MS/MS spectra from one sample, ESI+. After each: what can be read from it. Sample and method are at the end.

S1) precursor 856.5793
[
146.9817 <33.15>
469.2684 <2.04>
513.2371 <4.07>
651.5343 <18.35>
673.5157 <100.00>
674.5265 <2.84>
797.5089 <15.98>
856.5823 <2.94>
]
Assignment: Tentatively the lipid PC 40:6 (C48H84NO8P, [M+Na]+). Confidence 0.61. Elutes at 20.3 min.
Annotated peaks: 856.5823 C48H84NNaO8P+ precursor; 797.5089 C45H75NaO8P+ loss of C3H9N; 651.5343 C43H71O4+; 513.2371 C27H39NaO6P+; 146.9817 C2H5NaO4P+

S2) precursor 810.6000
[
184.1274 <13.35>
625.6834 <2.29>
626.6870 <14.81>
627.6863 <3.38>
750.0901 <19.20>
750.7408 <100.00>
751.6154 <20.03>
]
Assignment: Best ion formula, uncertain: C46H85NO8P+. A better scan would help confirm this. Much of the strong signal is not assigned to this ion. Elutes at 21.1 min.

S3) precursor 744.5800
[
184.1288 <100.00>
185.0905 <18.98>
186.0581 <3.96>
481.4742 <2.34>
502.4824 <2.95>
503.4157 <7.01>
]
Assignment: Best ion formula, uncertain: C42H81NO7P+. What was isolated is the M+2 isotope of that ion. Elutes at 20.0 min.

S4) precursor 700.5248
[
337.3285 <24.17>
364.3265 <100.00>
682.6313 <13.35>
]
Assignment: Best ion formula, uncertain: C39H75NO7P+. A better scan would help confirm this. Elutes at 20.6 min.

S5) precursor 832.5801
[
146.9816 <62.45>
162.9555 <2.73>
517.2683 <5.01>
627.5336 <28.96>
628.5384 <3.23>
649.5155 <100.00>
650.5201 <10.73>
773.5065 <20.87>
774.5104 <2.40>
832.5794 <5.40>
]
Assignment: The ion is C46H84NNaO8P+. Likely class: Glycerophospholipids. Confidence 0.91. Elutes at 20.2 min.
Annotated peaks: 832.5794 C46H84NNaO8P+ precursor; 773.5065 C43H75NaO8P+ loss of C3H9N; 517.2683 C27H43NaO6P+; 146.9816 C2H5NaO4P+

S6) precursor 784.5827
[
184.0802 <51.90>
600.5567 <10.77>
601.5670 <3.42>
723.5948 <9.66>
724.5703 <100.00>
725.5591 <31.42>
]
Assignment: Best ion formula, uncertain: C44H83NO8P+. A better scan would help confirm this. Elutes at 20.3 min.

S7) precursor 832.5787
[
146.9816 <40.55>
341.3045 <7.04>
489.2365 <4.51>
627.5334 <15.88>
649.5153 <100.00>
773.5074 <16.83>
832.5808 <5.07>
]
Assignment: Tentatively the lipid PC 38:4 (C46H84NO8P, [M+Na]+). Confidence 0.50. Elutes at 20.9 min.
Annotated peaks: 832.5808 C46H84NNaO8P+ precursor; 773.5074 C43H75NaO8P+ loss of C3H9N; 489.2365 C25H39NaO6P+; 341.3045 C21H41O3+; 146.9816 C2H5NaO4P+

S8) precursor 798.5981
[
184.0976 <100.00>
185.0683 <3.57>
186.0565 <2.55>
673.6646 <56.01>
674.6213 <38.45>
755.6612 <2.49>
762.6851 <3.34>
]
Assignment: Best ion formula, uncertain: C45H85NO8P+. A better scan would help confirm this. Elutes at 20.3 min.

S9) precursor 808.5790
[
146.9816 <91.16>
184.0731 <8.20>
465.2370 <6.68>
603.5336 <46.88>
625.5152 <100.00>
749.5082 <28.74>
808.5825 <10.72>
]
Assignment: Ion C44H84NNaO8P+, likely [M+Na]+ of C44H84NO8P; structure open. Likely class: Glycerophospholipids. Confidence 0.70. Elutes at 21.1 min.
Annotated peaks: 808.5825 C44H84NNaO8P+ precursor; 749.5082 C41H75NaO8P+ loss of C3H9N; 465.2370 C23H39NaO6P+; 146.9816 C2H5NaO4P+

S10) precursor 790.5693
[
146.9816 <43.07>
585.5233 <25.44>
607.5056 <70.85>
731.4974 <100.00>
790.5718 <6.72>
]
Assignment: Ion C44H82NNaO7P+, likely [M+Na]+ of C44H82NO7P; structure open. Likely class: Glycerophospholipids. Confidence 0.75. Elutes at 20.1 min.
Annotated peaks: 790.5718 C44H82NNaO7P+ precursor; 731.4974 C41H73NaO7P+ loss of C3H9N; 585.5233 C39H69O3+; 146.9816 C2H5NaO4P+

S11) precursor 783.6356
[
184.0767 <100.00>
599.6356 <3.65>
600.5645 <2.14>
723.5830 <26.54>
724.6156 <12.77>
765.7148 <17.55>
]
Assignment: Best ion formula, uncertain: C45H88N2O6P+. A better scan would help confirm this. Elutes at 20.8 min.

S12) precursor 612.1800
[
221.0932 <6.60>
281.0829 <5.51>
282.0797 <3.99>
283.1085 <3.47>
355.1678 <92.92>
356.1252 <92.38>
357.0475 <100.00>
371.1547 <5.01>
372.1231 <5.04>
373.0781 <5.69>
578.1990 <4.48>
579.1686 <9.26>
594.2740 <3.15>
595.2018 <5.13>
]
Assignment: Reads as siloxane background ion. A better scan would help confirm this. Confidence 0.93. Elutes at 20.5 min.

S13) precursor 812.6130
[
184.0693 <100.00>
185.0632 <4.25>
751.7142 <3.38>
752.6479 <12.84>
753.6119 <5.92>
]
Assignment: The ion is C46H87NO8P+. A better scan would help confirm this. Elutes at 21.2 min.

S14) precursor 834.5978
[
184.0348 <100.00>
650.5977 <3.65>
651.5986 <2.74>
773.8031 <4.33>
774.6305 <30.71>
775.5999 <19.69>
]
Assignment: Best ion formula, uncertain: C48H85NO8P+. Elutes at 20.2 min.

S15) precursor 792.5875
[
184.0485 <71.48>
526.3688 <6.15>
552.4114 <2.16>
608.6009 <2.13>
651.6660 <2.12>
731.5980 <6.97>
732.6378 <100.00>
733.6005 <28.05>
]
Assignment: Best ion formula, uncertain: C46H83NO7P+. A better scan would help confirm this. Much of the strong signal is not assigned to this ion. Elutes at 20.0 min.

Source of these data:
Species: Homo sapiens
Mass spectrometer: LTQ Velos ETD
Material: blood plasma
Method: LC-MS/MS lipidomics, positive mode
Project: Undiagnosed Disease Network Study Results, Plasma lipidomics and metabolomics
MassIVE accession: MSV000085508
